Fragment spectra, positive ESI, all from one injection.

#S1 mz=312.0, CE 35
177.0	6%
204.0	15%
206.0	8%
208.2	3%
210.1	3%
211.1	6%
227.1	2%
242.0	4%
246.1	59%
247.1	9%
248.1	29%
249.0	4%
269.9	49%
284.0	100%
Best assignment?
Reads as inorganic or metal-containing ion. This scan alone may not settle the call. Confidence 0.78. tR 55.4 min.

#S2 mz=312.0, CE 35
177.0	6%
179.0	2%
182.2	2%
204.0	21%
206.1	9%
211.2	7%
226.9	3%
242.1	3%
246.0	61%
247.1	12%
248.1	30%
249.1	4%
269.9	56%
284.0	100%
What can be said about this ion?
Reads as inorganic or metal-containing ion. This scan alone may not settle the call. Confidence 0.78. tR 55.4 min.

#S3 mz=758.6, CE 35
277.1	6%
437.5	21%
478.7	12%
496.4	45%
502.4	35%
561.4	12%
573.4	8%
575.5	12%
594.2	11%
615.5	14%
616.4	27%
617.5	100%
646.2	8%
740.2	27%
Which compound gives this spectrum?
Ion formula probably C42H81NO8P+. tR 45.6 min.

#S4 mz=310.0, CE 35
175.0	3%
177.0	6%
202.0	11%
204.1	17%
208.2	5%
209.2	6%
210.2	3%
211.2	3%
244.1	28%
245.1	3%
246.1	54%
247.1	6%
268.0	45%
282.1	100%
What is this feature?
Reads as inorganic or metal-containing ion. This scan alone may not settle the call. Confidence 0.78. tR 55.1 min.

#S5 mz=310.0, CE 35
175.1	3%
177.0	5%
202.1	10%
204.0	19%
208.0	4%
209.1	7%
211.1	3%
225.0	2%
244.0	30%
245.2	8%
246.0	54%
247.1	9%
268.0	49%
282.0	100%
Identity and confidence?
Reads as inorganic or metal-containing ion. This scan alone may not settle the call. Confidence 0.78. tR 55.1 min.

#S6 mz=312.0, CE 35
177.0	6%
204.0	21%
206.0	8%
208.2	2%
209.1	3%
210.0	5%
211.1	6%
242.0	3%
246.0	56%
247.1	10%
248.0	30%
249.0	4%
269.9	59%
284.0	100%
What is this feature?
Reads as inorganic or metal-containing ion. This scan alone may not settle the call. Confidence 0.78. tR 55.2 min.

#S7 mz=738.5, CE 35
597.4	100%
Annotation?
Ion formula probably C41H73NO8P+. This scan alone may not settle the call. tR 50.3 min.

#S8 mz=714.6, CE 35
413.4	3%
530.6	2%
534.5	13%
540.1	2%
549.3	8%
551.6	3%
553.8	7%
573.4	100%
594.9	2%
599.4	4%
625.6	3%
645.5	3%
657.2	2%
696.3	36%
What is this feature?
Ion formula probably C40H76NO9+. tR 54.4 min.

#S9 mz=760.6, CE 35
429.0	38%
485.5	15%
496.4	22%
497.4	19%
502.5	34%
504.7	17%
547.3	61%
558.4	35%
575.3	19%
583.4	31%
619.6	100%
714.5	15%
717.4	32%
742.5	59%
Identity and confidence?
Ion formula probably C42H83NO8P+. This scan alone may not settle the call. tR 50.3 min.

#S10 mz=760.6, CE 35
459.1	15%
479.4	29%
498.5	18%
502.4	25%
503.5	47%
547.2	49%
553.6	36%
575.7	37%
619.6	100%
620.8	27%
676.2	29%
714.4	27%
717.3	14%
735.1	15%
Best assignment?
Ion formula probably C42H83NO8P+. Confidence 0.54. tR 50.9 min.

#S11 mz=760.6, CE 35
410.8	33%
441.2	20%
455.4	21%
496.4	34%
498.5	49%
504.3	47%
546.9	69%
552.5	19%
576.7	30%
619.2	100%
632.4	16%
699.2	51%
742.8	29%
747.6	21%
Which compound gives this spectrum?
Ion formula probably C42H83NO8P+. This scan alone may not settle the call. tR 50.3 min.

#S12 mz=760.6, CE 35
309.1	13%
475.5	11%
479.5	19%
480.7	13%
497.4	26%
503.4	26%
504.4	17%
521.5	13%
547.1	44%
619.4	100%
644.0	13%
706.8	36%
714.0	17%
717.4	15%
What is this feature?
Ion formula probably C42H83NO8P+. This scan alone may not settle the call. tR 50.5 min.

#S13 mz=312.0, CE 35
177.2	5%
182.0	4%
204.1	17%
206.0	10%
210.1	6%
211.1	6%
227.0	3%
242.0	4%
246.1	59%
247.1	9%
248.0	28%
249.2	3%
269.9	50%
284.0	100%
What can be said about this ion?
Reads as inorganic or metal-containing ion. This scan alone may not settle the call. Confidence 0.78. tR 55.4 min.

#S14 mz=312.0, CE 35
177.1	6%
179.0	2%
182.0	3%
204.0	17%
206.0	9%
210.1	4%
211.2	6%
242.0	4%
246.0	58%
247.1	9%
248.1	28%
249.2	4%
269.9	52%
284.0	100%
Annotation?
Reads as inorganic or metal-containing ion. This scan alone may not settle the call. Confidence 0.78. tR 55.3 min.

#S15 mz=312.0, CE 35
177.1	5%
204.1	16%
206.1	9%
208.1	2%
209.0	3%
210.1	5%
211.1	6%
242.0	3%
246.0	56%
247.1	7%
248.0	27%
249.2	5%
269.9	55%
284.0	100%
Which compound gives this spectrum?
Reads as inorganic or metal-containing ion. This scan alone may not settle the call. Confidence 0.78. tR 55.1 min.

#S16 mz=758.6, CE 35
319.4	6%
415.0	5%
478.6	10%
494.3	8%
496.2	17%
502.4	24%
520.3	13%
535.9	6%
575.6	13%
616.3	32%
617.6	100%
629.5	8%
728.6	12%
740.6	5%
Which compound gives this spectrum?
Ion formula probably C42H81NO8P+. tR 45.7 min.

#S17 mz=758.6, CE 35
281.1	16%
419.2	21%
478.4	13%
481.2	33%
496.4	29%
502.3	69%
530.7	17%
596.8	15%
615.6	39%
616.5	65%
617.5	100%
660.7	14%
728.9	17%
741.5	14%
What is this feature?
Tentatively the lipid PC 34:2 (C42H80NO8P, [M+H]+). tR 46.3 min.

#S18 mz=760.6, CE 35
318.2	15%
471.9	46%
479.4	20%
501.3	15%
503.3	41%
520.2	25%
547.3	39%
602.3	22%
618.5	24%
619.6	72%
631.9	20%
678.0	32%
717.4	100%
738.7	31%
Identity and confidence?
Ion formula probably C42H83NO8P+. This scan alone may not settle the call. tR 50.2 min.

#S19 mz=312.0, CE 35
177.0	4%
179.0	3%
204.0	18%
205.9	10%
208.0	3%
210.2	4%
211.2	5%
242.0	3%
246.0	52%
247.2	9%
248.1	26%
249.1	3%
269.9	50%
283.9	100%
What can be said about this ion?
Reads as inorganic or metal-containing ion. This scan alone may not settle the call. Confidence 0.78. tR 55.3 min.

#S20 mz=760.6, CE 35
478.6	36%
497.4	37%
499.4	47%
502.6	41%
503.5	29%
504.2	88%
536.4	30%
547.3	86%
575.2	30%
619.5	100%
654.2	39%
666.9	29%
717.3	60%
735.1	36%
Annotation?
Ion formula probably C42H83NO8P+. This scan alone may not settle the call. tR 50.4 min.

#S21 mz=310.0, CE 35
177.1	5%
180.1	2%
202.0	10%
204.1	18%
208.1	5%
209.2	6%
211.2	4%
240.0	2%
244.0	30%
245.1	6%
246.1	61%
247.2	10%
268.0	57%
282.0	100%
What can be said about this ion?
Reads as inorganic or metal-containing ion. This scan alone may not settle the call. Confidence 0.78. tR 55.2 min.

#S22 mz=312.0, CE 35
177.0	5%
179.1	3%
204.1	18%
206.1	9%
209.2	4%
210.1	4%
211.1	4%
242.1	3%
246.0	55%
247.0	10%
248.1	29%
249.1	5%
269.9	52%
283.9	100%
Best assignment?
Reads as inorganic or metal-containing ion. This scan alone may not settle the call. Confidence 0.78. tR 55.2 min.

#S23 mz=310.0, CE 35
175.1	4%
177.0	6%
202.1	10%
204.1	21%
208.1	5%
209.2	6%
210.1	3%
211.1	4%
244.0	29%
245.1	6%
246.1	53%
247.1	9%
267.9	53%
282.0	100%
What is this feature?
Reads as inorganic or metal-containing ion. This scan alone may not settle the call. Confidence 0.78. tR 55.1 min.

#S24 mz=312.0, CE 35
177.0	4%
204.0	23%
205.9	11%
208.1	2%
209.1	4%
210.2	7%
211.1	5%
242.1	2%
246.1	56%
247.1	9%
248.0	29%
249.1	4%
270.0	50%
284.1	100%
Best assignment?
Reads as inorganic or metal-containing ion. This scan alone may not settle the call. Confidence 0.78. tR 55.2 min.

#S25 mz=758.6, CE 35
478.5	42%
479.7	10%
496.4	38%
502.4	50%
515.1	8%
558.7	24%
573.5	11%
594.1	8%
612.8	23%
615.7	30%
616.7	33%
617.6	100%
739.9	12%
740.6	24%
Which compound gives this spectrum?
Ion formula probably C42H81NO8P+. tR 45.6 min.

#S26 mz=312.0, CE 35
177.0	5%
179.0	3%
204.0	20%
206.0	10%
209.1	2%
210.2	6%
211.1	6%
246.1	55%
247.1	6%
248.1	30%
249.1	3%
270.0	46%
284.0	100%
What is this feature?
Reads as inorganic or metal-containing ion. This scan alone may not settle the call. Confidence 0.78. tR 55.3 min.

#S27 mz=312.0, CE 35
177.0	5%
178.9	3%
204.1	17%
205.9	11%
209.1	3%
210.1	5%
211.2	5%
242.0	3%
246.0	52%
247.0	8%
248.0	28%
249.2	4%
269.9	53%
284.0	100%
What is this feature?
Reads as inorganic or metal-containing ion. This scan alone may not settle the call. Confidence 0.78. tR 55.2 min.

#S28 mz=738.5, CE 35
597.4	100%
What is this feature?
Ion formula probably C41H73NO8P+. This scan alone may not settle the call. Confidence 0.70. tR 50.3 min.

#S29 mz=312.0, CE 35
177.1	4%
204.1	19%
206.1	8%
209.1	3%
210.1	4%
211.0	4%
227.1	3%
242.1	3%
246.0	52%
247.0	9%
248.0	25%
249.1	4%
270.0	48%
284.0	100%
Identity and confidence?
Reads as inorganic or metal-containing ion. This scan alone may not settle the call. Confidence 0.78. tR 55.3 min.

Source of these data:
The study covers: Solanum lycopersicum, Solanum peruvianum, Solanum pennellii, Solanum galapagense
Mass spectrometer: LTQ-FT (Thermo Fisher Scientific)
Sample: organism: Solanum galapagense; cultivar: LA1408; tissue: fruit
Data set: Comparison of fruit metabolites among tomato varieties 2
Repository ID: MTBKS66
